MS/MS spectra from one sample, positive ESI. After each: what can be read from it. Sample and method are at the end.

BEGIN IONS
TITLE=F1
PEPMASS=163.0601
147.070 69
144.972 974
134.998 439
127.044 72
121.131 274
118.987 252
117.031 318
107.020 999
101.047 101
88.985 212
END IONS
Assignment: Tentative composition C6H11O5+. Another ion of the same compound would help confirm this. Much of the strong signal is not assigned to this ion. tR 7.6 min. Energy setting: 35.

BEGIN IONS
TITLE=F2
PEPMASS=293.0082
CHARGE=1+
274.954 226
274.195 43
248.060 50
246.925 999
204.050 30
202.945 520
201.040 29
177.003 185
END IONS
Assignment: Likely inorganic or metal-containing ion. A better scan would help confirm this. Confidence 0.78. tR 7.8 min. Energy setting: 35.

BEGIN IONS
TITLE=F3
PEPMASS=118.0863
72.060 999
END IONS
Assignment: Tentative composition C5H12NO2+. A better scan would help confirm this. Much of the strong signal is not assigned to this ion. tR 7.8 min. Energy setting: 35.

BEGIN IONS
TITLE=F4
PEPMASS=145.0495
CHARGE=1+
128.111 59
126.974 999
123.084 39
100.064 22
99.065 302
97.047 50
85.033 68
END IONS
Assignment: Tentative composition C6H9O4+. A better scan would help confirm this. Much of the strong signal is not assigned to this ion. tR 7.9 min. Energy setting: 35.

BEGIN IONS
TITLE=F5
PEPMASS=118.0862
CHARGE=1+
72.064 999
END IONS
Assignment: Tentative composition C5H12NO2+. A better scan would help confirm this. Much of the strong signal is not assigned to this ion. tR 7.9 min. Energy setting: 35.

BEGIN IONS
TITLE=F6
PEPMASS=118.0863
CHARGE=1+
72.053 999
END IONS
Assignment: Tentative composition C5H12NO2+. A better scan would help confirm this. Much of the strong signal is not assigned to this ion. tR 8.0 min. Energy setting: 35.

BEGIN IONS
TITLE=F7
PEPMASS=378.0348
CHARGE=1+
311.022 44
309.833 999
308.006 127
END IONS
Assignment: Likely inorganic or metal-containing ion. A better scan would help confirm this. Confidence 0.78. tR 8.0 min. Energy setting: 35.

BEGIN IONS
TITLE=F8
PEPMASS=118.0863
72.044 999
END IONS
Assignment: The ion is C5H12NO2+. A better scan would help confirm this. Confidence 0.96. tR 8.0 min. Energy setting: 35.

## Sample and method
Listed for the study as a whole: Jatropha curcas, blank sample
Mass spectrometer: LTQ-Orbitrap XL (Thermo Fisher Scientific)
Sample metadata: tissue: fruit; dev stage: stage 2; organism: Jatropha curcas
Project: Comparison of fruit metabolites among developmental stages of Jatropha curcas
